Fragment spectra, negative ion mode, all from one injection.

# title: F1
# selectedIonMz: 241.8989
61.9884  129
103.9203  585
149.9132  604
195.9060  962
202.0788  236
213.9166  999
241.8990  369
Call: Reads as inorganic or metal-containing ion. (p = 0.80).

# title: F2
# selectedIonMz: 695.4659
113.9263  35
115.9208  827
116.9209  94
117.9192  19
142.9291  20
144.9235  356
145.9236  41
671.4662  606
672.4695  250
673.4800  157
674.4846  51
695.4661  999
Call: Ion formula C39H68O8P-; adduct and structure open. This scan alone may not settle the call.

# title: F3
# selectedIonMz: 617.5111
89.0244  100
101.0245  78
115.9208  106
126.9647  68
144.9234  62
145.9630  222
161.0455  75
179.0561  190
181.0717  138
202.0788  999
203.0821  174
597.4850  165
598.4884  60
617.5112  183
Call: Small ions: 161.0455 C6H9O5-, 101.0245 C4H5O3-, 89.0244 C3H5O3-. Formula: undetermined. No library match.

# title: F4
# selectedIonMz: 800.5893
83.8437  50
574.5200  53 C37H68NO3-
754.5836  999 C43H80NO9-
755.5864  97
Call: Ion formula C44H82NO11-; adduct and structure open. (p = 0.99).

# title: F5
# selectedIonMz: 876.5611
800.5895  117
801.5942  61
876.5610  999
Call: Ion formula C45H83NO13P-; adduct and structure open. This scan alone may not settle the call.

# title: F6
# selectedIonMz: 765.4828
80.9653  422 HO3S-
94.9809  97 CH3O3S-
765.4841  999 precursor
Call: Best ion formula, uncertain: C39H73O12S-. This scan alone may not settle the call. (p = 0.69).

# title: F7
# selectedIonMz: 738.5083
78.9591  114 O3P-
279.2332  999 C18H31O2-
738.5091  396 precursor
Call: Likely formula C41H74NO8P ([M-H]-, ion C41H73NO8P-). Likely class: Glycerophospholipids. (p = 0.96).

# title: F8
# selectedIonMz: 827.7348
202.0788  31
413.3637  999 C25H49O4-
414.3670  58
Call: Ion formula C50H99O8-; adduct and structure open. Another ion of the same compound would help confirm this. (p = 0.95).

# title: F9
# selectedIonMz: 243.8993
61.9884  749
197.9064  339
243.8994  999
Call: Reads as inorganic or metal-containing ion. This scan alone may not settle the call. (p = 0.78).

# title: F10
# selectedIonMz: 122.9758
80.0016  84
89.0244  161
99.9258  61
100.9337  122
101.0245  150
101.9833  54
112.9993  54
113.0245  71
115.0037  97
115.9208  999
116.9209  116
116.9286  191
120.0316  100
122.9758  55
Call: Ion formula C2H3O4S-; adduct and structure open. This scan alone may not settle the call. Much of the strong signal is not assigned to this ion.

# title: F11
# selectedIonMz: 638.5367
253.2538  180 C17H33O-
592.5316  999 C37H70NO4-
Call: Ion formula C38H72NO6-; adduct and structure open. (p = 1.00).

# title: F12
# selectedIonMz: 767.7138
337.3476  115 C23H45O-
383.3529  999 C24H47O3-
384.3560  51
Call: Ion formula C48H95O6-; adduct and structure open. Likely class: Fatty Acyls. (p = 0.99).

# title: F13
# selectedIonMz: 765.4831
80.9652  428 HO3S-
94.9809  102 CH3O3S-
765.4836  999 precursor
Call: Best ion formula, uncertain: C39H73O12S-. Likely class: Glycerolipids. This scan alone may not settle the call. (p = 0.69).

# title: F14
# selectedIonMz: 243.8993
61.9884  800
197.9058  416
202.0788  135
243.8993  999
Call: Reads as inorganic or metal-containing ion. This scan alone may not settle the call. (p = 0.78).

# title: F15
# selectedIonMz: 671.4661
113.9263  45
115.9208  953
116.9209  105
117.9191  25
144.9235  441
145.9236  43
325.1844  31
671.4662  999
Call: Ion formula C37H68O8P-; adduct and structure open. This scan alone may not settle the call. Much of the strong signal is not assigned to this ion.

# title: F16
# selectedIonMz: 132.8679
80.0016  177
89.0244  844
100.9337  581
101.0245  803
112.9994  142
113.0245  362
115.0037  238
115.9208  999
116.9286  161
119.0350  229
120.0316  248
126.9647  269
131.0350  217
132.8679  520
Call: Formula: undetermined. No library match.

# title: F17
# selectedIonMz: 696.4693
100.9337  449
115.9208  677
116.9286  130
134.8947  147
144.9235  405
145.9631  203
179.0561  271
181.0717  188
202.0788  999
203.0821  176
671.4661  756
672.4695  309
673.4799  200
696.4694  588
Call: Ion formula C39H68O8P-; adduct and structure open. The selected precursor is its M+1 isotope peak.

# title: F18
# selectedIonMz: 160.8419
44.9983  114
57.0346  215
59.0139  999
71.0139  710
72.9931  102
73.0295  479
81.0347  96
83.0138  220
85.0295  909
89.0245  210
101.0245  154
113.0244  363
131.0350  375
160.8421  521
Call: Formula: undetermined. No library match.

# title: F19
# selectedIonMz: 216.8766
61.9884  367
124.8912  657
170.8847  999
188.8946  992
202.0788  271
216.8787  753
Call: Reads as inorganic or metal-containing ion. (p = 0.80).

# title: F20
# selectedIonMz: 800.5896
202.0788  94
574.5206  114 C37H68NO3-
754.5839  999 C43H80NO9-
Call: Ion formula C44H82NO11-; adduct and structure open. Likely class: Sphingolipids. (p = 0.99).

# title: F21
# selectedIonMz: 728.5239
78.9592  165 O3P-
269.2490  386 C17H33O2-
279.2333  999 C18H31O2-
728.5247  601 precursor
Call: Likely formula C40H76NO8P ([M-H]-, ion C40H75NO8P-). Likely class: Glycerophospholipids. (p = 0.88).

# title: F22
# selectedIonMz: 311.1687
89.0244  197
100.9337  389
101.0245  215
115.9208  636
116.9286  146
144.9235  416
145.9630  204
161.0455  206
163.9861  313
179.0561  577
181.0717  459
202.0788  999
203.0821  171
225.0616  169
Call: Small ions: 101.0245 C4H5O3-, 89.0244 C3H5O3-. Possible markers: 89.0244 (lactate). Formula: undetermined. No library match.

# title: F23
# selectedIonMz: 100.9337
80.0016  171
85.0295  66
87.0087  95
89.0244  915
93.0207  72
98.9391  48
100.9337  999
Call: Formula: undetermined. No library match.

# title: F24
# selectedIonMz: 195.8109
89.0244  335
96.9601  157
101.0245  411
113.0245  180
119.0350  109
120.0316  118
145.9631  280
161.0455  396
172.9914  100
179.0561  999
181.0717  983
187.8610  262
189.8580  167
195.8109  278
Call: Formula: undetermined. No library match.

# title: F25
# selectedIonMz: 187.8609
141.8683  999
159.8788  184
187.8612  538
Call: Reads as inorganic or metal-containing ion. (p = 0.80).

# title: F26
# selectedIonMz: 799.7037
202.0788  74
399.3479  999 C24H47O4-
400.3511  51
Call: Ion formula C48H95O8-; adduct and structure open. Likely class: Fatty Acyls. Another ion of the same compound would help confirm this. (p = 0.93).

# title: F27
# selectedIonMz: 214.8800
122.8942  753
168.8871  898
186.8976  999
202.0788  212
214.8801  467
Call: Reads as inorganic or metal-containing ion. (p = 0.80).

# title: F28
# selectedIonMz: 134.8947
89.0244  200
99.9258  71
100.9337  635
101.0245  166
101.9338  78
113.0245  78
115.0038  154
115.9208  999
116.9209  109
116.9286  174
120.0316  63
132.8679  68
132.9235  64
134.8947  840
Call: Formula: undetermined. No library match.

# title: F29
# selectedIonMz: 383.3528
202.0788  23
337.3478  269 C23H45O-
383.3532  999 precursor
Call: Ion formula C24H47O3-; adduct and structure open. This scan alone may not settle the call. (p = 0.97).

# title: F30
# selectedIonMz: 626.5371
253.2538  55 C17H33O-
580.5315  999 C36H70NO4-
581.5344  70
Call: Best ion formula, uncertain: C37H72NO6-. (p = 0.82).

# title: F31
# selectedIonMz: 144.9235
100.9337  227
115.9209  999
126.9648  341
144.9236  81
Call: Reads as inorganic or metal-containing ion. (p = 0.80).
